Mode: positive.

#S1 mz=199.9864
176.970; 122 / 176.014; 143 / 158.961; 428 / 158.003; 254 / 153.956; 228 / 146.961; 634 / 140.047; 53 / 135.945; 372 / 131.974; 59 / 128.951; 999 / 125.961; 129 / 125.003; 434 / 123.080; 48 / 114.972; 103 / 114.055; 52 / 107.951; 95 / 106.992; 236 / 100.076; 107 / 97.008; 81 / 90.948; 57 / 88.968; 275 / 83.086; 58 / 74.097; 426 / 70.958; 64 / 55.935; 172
Reads as inorganic or metal-containing ion. Confidence 0.80. It comes off at 2.5 min.

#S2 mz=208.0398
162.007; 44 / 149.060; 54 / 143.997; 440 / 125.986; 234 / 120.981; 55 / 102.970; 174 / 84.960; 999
Reads as calcium adduct ion (CaC7H10N3O2+). Confidence 0.80. It comes off at 2.7 min.

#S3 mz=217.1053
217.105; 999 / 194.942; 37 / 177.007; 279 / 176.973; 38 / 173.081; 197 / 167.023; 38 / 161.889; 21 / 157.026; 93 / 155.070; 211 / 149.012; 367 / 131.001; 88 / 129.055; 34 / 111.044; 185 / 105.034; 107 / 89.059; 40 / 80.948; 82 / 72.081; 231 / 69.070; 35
Ion formula probably C9H14N4NaO+. This spectrum alone may not be enough to confirm it. It comes off at 2.8 min.

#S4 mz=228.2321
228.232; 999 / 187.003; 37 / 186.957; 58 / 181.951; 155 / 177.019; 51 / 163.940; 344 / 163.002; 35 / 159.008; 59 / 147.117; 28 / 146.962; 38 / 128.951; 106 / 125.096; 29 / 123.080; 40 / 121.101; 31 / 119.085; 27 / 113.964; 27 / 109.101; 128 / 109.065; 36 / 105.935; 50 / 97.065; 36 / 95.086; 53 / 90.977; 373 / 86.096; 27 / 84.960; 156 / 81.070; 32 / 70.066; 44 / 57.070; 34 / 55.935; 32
Ion formula probably C14H30NO+. This spectrum alone may not be enough to confirm it. Much of the strong signal is not assigned to this ion. It comes off at 2.6 min.

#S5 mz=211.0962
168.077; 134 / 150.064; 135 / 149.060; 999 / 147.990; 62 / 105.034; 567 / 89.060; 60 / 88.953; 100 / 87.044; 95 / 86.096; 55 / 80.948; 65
Likely 2-(2-Hydroxyethoxy)ethyl benzoate, O=C(OCCOCCO)c1ccccc1 (C11H14O4, [M+H]+). Class: Benzene and substituted derivatives. Confidence 0.72. It comes off at 2.6 min.
Chance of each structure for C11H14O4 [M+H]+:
2-(2-Hydroxyethoxy)ethyl benzoate, O=C(OCCOCCO)c1ccccc1 (0.72)
something else (0.28)
Annotated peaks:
m/z 149.060 C9H9O2+ (piece *CCOC(=O)c1ccccc1)
m/z 105.034 C7H5O+ benzoyl
m/z 89.060 C4H9O2+ (piece *CCOCCO)
m/z 87.044 C4H7O2+

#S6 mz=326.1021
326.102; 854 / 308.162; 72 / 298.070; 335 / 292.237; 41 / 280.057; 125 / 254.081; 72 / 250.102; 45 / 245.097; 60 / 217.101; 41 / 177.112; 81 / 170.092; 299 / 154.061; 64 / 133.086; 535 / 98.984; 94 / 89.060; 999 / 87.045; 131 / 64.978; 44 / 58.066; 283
Ion formula probably C18H16NO5+. Confidence 0.51. It comes off at 2.7 min.
Annotated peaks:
m/z 326.102 C18H16NO5+ precursor
m/z 298.070 C16H12NO5+ (loss of C2H4)
m/z 254.081 C15H12NO3+ (loss of C3H4O2)
m/z 217.101 C17H13+
m/z 87.045 C4H7O2+
m/z 58.066 C3H8N+

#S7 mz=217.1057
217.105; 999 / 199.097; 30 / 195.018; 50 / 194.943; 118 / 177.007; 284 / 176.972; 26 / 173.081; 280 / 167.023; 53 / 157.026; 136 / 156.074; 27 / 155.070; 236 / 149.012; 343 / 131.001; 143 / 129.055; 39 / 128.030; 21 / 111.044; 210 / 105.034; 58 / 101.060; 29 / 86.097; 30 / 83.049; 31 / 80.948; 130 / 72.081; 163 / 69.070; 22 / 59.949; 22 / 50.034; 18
Small ions: 155.070 C8H11O3+, 129.055 C6H9O3+, 111.044 C6H7O2+, 101.060 C5H9O2+, 86.097 C5H12N+, 83.049 C5H7O+, 72.081 C4H10N+, 69.070 C5H9+. No formula scored well. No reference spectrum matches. It comes off at 2.6 min.

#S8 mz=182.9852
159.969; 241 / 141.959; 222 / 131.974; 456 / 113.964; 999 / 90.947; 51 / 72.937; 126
Reads as inorganic or metal-containing ion. Confidence 0.80. It comes off at 2.7 min.

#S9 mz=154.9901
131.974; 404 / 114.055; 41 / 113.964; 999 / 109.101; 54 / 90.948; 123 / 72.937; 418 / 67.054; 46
Reads as inorganic or metal-containing ion. Confidence 0.80. It comes off at 2.7 min.

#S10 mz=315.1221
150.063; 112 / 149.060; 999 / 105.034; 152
Likely Diethylene glycol dibenzoate, O=C(OCCOCCOC(=O)c1ccccc1)c1ccccc1 (C18H18O5, [M+H]+). Confidence 0.84. It comes off at 2.7 min.
Chance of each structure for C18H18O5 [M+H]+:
Diethylene glycol dibenzoate, O=C(OCCOCCOC(=O)c1ccccc1)c1ccccc1 (0.84)
something else (0.16)
Annotated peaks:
m/z 149.060 C9H9O2+ (piece *CCOC(=O)c1ccccc1)
m/z 105.034 C7H5O+ benzoyl

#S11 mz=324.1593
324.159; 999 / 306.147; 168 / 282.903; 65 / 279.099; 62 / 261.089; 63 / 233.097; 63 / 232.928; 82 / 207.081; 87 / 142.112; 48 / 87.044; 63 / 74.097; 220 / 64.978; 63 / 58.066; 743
C20H22NO3+; most likely C20H21NO3 as [M+H]+. No structure assigned. Confidence 0.85. It comes off at 2.6 min.
Annotated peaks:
m/z 324.159 C20H22NO3+ precursor
m/z 233.097 C17H13O+ (loss of C3H9NO2)
m/z 207.081 C15H11O+
m/z 87.044 C4H7O2+
m/z 74.097 C4H12N+
m/z 58.066 C3H8N+

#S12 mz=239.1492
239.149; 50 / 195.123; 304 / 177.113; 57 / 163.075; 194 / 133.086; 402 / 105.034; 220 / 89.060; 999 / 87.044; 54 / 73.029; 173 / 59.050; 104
Likely pentaethylene glycol, OCCOCCOCCOCCOCCO (C10H22O6, [M+H]+). Class: Organooxygen compounds. Confidence 0.85. It comes off at 2.6 min.
Chance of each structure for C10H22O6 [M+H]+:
pentaethylene glycol, OCCOCCOCCOCCOCCO (0.85)
something else (0.15)
Annotated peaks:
m/z 239.149 C10H23O6+ precursor
m/z 195.123 C8H19O5+ (loss of C2H4O)
m/z 177.113 C8H17O4+ (piece *CCOCCOCCOCCO)
m/z 133.086 C6H13O3+ (piece *CCOCCOCCO)
m/z 105.034 C7H5O+
m/z 89.060 C4H9O2+ (piece *CCOCCO)
m/z 87.044 C4H7O2+
m/z 73.029 C3H5O2+
m/z 59.050 C3H7O+

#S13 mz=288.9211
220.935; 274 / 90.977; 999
Reads as inorganic or metal-containing ion. A better scan would help confirm this. Confidence 0.78. It comes off at 2.7 min.

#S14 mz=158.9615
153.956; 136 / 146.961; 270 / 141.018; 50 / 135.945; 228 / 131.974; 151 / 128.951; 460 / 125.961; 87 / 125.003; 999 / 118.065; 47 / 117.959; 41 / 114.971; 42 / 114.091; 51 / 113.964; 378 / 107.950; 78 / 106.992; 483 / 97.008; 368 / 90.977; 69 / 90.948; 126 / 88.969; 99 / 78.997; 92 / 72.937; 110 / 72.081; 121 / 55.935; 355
Reads as inorganic or metal-containing ion. Confidence 0.80. It comes off at 2.7 min.

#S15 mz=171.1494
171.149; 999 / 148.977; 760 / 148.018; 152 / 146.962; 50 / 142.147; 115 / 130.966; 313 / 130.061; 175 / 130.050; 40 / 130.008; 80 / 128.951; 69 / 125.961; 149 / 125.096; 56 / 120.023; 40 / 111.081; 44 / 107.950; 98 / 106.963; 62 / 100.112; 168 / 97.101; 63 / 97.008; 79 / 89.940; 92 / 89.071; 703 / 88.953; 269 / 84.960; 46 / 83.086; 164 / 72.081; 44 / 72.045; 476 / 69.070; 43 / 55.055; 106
Ion formula probably C9H19N2O+. It comes off at 2.5 min.

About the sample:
Sample origin: Mus musculus
Acquired on: Q Exactive
Run type: standard
Material: feces
Method: C18 UHPLC, Q Exactive, positive mode
Strain: C57BL/6N
Data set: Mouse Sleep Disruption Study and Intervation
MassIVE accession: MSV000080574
